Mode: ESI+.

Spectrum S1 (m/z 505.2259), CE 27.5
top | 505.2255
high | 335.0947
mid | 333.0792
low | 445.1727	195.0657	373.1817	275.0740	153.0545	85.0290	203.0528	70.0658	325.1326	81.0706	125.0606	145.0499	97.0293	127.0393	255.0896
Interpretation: Ion C21H38NaO12+, likely [M+Na]+ of C21H38O12; structure open. Confidence 0.88.
Peaks:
- 81.0706 C6H9+
- 85.0290 C4H5O2+
- 125.0606 C7H9O2+
- 153.0545 C8H9O3+
- 195.0657 C10H11O4+
- 203.0528 C6H12NaO6+
- 275.0740 C9H16NaO8+
- 333.0792 C11H18NaO10+ loss of C10H20O2
- 335.0947 C11H20NaO10+ loss of C10H18O2
- 505.2255 C21H38NaO12+ (precursor)

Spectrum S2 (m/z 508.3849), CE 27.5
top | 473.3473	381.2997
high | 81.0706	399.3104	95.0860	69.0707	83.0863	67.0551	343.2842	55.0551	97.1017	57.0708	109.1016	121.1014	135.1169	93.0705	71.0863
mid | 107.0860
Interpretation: Candidate ion formulas, none certain: C26H54NO8+ 0.40. Precursor loses H2O + NH3 to 473.3473. Small ions: 135.1169 C10H15+, 121.1014 C9H13+, 109.1016 C8H13+, 107.0860 C8H11+, 97.1017 C7H13+, 95.0860 C7H11+, 93.0705 C7H9+.

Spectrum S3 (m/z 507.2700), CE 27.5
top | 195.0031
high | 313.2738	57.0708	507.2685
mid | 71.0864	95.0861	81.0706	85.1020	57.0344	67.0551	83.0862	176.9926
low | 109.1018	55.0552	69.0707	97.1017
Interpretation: Likely the lipid LPG 16:0 (C22H45O9P, [M+Na]+). Confidence 0.87.
Peaks:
- 57.0344 C3H5O+
- 57.0708 C4H9+
- 67.0551 C5H7+
- 71.0864 C5H11+
- 81.0706 C6H9+
- 83.0862 C6H11+
- 85.1020 C6H13+
- 95.0861 C7H11+
- 176.9926 C3H7NaO5P+
- 195.0031 C3H9NaO6P+
- 313.2738 C19H37O3+ loss of C3H8NaO6P
- 507.2685 C22H45NaO9P+ (precursor)

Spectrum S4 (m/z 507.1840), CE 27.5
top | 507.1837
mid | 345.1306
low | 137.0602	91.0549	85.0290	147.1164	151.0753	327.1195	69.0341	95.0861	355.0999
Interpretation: Ion formula probably C23H32NaO11+. Confidence 0.89.
Peaks:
- 69.0341 C4H5O+
- 85.0290 C4H5O2+
- 91.0549 C7H7+
- 95.0861 C7H11+
- 137.0602 C8H9O2+
- 147.1164 C11H15+
- 151.0753 C9H11O2+
- 327.1195 C17H20NaO5+ loss of C6H12O6
- 345.1306 C17H22NaO6+ loss of C6H10O5
- 355.0999 C14H20NaO9+ loss of C9H12O2
- 507.1837 C23H32NaO11+ (precursor)

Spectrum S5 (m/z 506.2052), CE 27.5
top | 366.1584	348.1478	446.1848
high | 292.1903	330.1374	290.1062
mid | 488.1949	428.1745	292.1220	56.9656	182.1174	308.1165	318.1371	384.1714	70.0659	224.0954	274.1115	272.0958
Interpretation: Candidate ion formulas, none certain: C25H33ClN3O6+ 0.12. Precursor loses H2O to 488.1949, C2H4O2 to 446.1848.

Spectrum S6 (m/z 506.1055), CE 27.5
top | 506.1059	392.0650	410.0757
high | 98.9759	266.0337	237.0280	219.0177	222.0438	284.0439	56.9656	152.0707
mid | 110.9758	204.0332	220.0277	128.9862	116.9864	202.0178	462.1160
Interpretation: Small ions: 152.0707 C8H10NO2+.

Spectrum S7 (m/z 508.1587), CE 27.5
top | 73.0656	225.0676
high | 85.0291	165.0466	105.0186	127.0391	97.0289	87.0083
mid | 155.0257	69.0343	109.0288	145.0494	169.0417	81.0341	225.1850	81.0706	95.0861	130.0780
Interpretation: Small ions: 127.0391 C6H7O3+, 109.0288 C6H5O2+, 105.0186 C3H5O4+, 97.0289 C5H5O2+, 95.0861 C7H11+, 87.0083 C3H3O3+, 81.0341 C5H5O+.

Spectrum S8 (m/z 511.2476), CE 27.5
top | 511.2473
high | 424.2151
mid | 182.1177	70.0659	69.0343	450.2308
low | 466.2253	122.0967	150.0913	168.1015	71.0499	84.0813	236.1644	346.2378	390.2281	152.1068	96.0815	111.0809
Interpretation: Precursor loses CH3NO to 466.2253. Small ions: 152.1068 C9H14NO+, 150.0913 C9H12NO+, 122.0967 C8H12N+, 111.0809 C7H11O+, 84.0813 C5H10N+.

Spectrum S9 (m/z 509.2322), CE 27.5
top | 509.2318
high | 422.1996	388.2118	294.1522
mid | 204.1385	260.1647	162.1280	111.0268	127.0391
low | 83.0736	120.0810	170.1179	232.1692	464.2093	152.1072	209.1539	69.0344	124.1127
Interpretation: Candidate ion formulas, none certain: C25H37N2O7S+ 0.19. Small ions: 170.1179 C9H16NO2+, 162.1280 C11H16N+, 152.1072 C9H14NO+, 127.0391 C6H7O3+, 124.1127 C8H14N+, 120.0810 C8H10N+.

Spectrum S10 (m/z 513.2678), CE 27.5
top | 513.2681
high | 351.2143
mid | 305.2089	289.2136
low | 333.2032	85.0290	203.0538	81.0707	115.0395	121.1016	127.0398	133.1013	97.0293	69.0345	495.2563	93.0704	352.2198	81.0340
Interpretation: Precursor loses C6H10O5 to 351.2143, C6H12O6 to 333.2032. Small ions: 115.0395 C5H7O3+, 85.0290 C4H5O2+.

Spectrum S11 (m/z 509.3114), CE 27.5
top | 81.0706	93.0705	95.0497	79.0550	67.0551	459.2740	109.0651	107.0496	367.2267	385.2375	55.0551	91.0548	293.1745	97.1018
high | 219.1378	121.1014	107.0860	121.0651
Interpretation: Ion formula probably C28H45O8+. Confidence 0.78.
Peaks:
- 55.0551 C4H7+
- 67.0551 C5H7+
- 79.0550 C6H7+
- 81.0706 C6H9+
- 91.0548 C7H7+
- 93.0705 C7H9+
- 95.0497 C6H7O+
- 97.1018 C7H13+
- 107.0496 C7H7O+
- 107.0860 C8H11+
- 109.0651 C7H9O+
- 121.0651 C8H9O+
- 121.1014 C9H13+
- 219.1378 C14H19O2+
- 293.1745 C17H25O4+
- 459.2740 C27H39O6+ loss of CH6O2

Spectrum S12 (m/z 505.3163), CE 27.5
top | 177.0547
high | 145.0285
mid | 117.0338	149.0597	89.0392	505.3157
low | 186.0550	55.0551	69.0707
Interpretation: Ion formula probably C29H45O7+. Confidence 0.54.
Structure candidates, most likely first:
- 6% COc1cc(C=CC(=O)OCCCCCCCCCCCCCCC2C(=O)OC(C)C2O)ccc1O as [M+H]+ (in silico)
- 6% COc1cc(C=CC(=O)OCCCCCCCCCCCCCCCC(=O)OC(CO)CO)ccc1O as [M+H-H2O]+
- 88% not listed
Peaks:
- 89.0392 C7H5+
- 117.0338 C8H5O+
- 145.0285 C9H5O2+
- 149.0597 C9H9O2+
- 177.0547 C10H9O3+
- 505.3157 C29H45O7+ (precursor)

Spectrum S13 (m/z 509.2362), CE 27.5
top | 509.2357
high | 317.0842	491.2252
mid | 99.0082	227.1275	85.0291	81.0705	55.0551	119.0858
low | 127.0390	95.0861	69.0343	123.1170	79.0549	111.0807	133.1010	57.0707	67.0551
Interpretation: Candidate ion formulas, none certain: C24H38NaO10+ 0.44. Precursor loses H2O to 491.2252. Small ions: 133.1010 C10H13+, 127.0390 C6H7O3+, 123.1170 C9H15+, 119.0858 C9H11+, 111.0807 C7H11O+, 99.0082 C4H3O3+, 95.0861 C7H11+, 81.0705 C6H9+.

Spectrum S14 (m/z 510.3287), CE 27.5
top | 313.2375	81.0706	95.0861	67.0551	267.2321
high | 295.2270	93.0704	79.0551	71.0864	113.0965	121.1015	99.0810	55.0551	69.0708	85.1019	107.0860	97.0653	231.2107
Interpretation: Small ions: 121.1015 C9H13+, 113.0965 C7H13O+, 107.0860 C8H11+, 99.0810 C6H11O+, 97.0653 C6H9O+, 95.0861 C7H11+, 93.0704 C7H9+.

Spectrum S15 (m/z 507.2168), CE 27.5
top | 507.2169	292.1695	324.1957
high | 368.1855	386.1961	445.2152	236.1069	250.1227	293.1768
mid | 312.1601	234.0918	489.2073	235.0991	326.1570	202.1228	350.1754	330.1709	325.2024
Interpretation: Candidate ion formulas, none certain: C25H35N2O7S+ 0.29. Precursor loses H2O to 489.2073.

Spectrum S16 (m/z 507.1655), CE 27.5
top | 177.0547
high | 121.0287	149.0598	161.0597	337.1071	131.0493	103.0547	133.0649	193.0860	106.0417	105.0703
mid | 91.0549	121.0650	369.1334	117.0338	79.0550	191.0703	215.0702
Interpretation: Ion formula probably C28H27O9+. Confidence 0.60.
Peaks:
- 79.0550 C6H7+
- 91.0549 C7H7+
- 103.0547 C8H7+
- 105.0703 C8H9+
- 106.0417 C7H6O+•
- 117.0338 C8H5O+
- 121.0287 C7H5O2+
- 121.0650 C8H9O+
- 131.0493 C9H7O+
- 133.0649 C9H9O+
- 149.0598 C9H9O2+
- 161.0597 C10H9O2+
- 177.0547 C10H9O3+
- 191.0703 C11H11O3+
- 193.0860 C11H13O3+
- 215.0702 C13H11O3+
- 337.1071 C20H17O5+ loss of C8H10O4
- 369.1334 C21H21O6+ loss of C7H6O3

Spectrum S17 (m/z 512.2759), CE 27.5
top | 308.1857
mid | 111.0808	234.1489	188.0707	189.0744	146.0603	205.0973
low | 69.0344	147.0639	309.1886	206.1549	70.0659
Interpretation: Candidate ion formulas, none certain: C28H38N3O6+ 0.47. Small ions: 111.0808 C7H11O+.

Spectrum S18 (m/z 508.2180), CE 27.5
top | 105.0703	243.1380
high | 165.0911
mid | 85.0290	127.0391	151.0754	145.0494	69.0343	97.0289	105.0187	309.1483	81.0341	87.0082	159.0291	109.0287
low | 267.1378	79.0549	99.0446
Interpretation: Candidate ion formulas, none certain: C25H34NO10+ 0.87. Top candidate: [M+NH4]+ of C25H30O10. Under C25H34NO10+: assigned ions: 309.1483 C20H21O3+, 243.1380 C16H19O2+, 165.0911 C10H13O2+, 159.0291 C6H7O5+, 151.0754 C9H11O2+, 145.0494 C6H9O4+, 127.0391 C6H7O3+, 109.0287 C6H5O2+, 105.0703 C8H9+, 105.0187 C3H5O4+, 97.0289 C5H5O2+, 87.0082 C3H3O3+, 85.0290 C4H5O2+, 81.0341 C5H5O+, 69.0343 C4H5O+.

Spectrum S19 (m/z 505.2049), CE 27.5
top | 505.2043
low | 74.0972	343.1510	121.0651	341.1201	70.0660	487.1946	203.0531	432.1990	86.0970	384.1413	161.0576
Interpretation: Precursor loses H2O to 487.1946, C6H10O5 to 343.1510. Small ions: 121.0651 C8H9O+, 86.0970 C5H12N+. Possible markers: 86.0970 (leucine or isoleucine immonium).

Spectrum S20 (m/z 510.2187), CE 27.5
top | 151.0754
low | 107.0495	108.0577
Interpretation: Ion formula probably C21H36NO13+. Confidence 0.51.
Peaks:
- 151.0754 C9H11O2+

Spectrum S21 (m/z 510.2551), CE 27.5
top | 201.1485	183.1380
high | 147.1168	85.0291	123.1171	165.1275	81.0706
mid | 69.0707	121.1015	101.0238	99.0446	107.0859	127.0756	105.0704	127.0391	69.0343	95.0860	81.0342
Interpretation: Ion C22H40NO12+, likely [M+NH4]+ of C22H36O12; structure open. Confidence 0.81.
Peaks:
- 69.0343 C4H5O+
- 69.0707 C5H9+
- 81.0342 C5H5O+
- 81.0706 C6H9+
- 85.0291 C4H5O2+
- 95.0860 C7H11+
- 99.0446 C5H7O2+
- 101.0238 C4H5O3+
- 105.0704 C8H9+
- 107.0859 C8H11+
- 121.1015 C9H13+
- 123.1171 C9H15+
- 127.0391 C6H7O3+
- 127.0756 C7H11O2+
- 147.1168 C11H15+
- 165.1275 C11H17O+
- 183.1380 C11H19O2+
- 201.1485 C11H21O3+

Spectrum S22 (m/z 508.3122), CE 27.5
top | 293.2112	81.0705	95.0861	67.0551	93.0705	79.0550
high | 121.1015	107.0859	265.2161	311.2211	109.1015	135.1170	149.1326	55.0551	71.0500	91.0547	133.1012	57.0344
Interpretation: Ion C24H46NO10+, likely [M+NH4]+ of C24H42O10; structure open. Confidence 0.74.
Peaks:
- 55.0551 C4H7+
- 57.0344 C3H5O+
- 67.0551 C5H7+
- 71.0500 C4H7O+
- 79.0550 C6H7+
- 81.0705 C6H9+
- 91.0547 C7H7+
- 93.0705 C7H9+
- 95.0861 C7H11+
- 107.0859 C8H11+
- 109.1015 C8H13+
- 121.1015 C9H13+
- 133.1012 C10H13+
- 135.1170 C10H15+
- 149.1326 C11H17+
- 265.2161 C17H29O2+
- 311.2211 C18H31O4+ loss of C6H15NO6

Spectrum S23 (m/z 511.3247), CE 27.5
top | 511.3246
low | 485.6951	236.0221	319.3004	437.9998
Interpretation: Ion formula probably C26H48NaO8+.

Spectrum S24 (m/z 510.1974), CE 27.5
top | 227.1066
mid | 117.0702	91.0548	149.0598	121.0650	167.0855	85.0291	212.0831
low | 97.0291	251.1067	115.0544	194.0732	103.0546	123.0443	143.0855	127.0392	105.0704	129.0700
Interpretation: Ion C24H32NO11+, likely [M+NH4]+ of C24H28O11; structure open. Confidence 0.79.
Peaks:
- 85.0291 C4H5O2+
- 91.0548 C7H7+
- 117.0702 C9H9+
- 121.0650 C8H9O+
- 149.0598 C9H9O2+
- 167.0855 C13H11+
- 227.1066 C15H15O2+

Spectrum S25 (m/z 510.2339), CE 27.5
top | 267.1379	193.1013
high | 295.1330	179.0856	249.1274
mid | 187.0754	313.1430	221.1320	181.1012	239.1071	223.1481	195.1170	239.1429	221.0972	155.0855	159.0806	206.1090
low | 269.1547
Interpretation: Ion C25H36NO10+, likely [M+NH4]+ of C25H32O10; structure open. Confidence 0.81.
Peaks:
- 155.0855 C12H11+
- 159.0806 C11H11O+
- 179.0856 C14H11+
- 181.1012 C14H13+
- 187.0754 C12H11O2+
- 193.1013 C15H13+
- 195.1170 C15H15+
- 221.1320 C17H17+
- 223.1481 C17H19+
- 239.1071 C16H15O2+
- 239.1429 C17H19O+
- 249.1274 C18H17O+
- 267.1379 C18H19O2+
- 313.1430 C19H21O4+ loss of C6H15NO6

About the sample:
Study organism: Stemona japonica
MS platform: Q Exactive
Data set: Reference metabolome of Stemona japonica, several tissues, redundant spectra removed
